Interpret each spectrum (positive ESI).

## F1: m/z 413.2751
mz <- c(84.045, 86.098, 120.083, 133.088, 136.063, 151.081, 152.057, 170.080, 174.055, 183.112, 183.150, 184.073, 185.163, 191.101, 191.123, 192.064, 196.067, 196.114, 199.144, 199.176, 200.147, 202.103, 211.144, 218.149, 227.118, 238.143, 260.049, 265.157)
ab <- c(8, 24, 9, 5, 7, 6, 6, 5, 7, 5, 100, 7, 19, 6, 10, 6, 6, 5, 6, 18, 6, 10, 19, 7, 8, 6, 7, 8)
ion <- c("C4H6NO+", NA, NA, NA, NA, NA, NA, NA, "C10H8NO2+", "C9H15N2O2+", "C10H19N2O+", NA, NA, NA, NA, NA, NA, NA, "C10H19N2O2+", NA, NA, NA, "C11H19N2O2+", "C9H20N3O3+", "C14H15N2O+", "C13H20NO3+", NA, NA)
Interpretation: Tentative composition C20H37N4O5+. (p = 0.58). Eluted at 205 s.

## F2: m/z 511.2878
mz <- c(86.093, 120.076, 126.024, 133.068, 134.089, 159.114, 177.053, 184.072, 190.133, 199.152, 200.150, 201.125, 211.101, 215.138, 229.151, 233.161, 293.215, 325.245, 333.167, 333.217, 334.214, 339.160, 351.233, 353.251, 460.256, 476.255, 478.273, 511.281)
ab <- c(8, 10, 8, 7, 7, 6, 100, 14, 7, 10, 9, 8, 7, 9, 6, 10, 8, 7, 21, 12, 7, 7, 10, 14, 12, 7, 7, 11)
ion <- c(NA, "C3H10N3O2+", NA, NA, NA, NA, NA, "C7H10N3O3+", NA, "C7H20N4NaO+", NA, "C12H18NaO+", NA, NA, "C9H22N2NaO3+", NA, NA, NA, NA, NA, NA, "C21H23O4+", "C24H31O2+", "C16H34N4NaO3+", NA, NA, NA, NA)
Interpretation: Tentative composition C26H40N4NaO5+. This ion alone may not settle the call. (p = 0.57). Eluted at 258 s.

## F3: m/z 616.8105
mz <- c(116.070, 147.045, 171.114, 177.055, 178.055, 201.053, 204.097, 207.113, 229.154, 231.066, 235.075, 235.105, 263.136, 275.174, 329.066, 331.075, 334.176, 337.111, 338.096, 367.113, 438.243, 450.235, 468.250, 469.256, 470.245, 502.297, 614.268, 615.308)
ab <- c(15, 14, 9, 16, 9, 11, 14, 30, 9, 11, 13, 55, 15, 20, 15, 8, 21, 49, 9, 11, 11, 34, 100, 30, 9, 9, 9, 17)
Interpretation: By mass alone: 116.070 C5H10NO2+. Eluted at 282 s.

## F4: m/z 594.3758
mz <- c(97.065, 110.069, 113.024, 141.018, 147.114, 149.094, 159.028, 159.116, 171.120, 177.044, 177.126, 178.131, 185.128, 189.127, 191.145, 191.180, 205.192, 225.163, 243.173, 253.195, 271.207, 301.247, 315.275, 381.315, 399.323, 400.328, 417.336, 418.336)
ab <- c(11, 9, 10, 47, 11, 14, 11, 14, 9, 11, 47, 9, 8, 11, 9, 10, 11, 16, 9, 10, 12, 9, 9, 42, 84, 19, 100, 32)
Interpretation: By mass alone: 159.116 C12H15+, 113.024 C5H5O3+. Eluted at 350 s.

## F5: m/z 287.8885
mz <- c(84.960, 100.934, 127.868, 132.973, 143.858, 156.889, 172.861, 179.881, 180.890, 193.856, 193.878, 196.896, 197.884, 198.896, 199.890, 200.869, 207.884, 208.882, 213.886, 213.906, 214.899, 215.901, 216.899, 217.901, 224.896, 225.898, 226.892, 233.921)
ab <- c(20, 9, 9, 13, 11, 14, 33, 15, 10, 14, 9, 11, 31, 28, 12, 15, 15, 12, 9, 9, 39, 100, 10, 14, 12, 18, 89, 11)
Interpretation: Tentative composition C4H5Cl2KNO5S+. Eluted at 824 s.

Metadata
Organism: Mus musculus
Acquired on: maXis
Study design: Mouse fecal samples were collected longitudinally before and after antibiotic treatment, with mice gavaged with different bile acids. The design follows each mouse over time: pre-antibiotic, during treatment, and recovery.
Preparation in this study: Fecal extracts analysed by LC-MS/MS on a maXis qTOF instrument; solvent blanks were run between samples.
Time: 24 hours
Method: maXis qTOF, LC-MS/MS
Material: feces
Treatment: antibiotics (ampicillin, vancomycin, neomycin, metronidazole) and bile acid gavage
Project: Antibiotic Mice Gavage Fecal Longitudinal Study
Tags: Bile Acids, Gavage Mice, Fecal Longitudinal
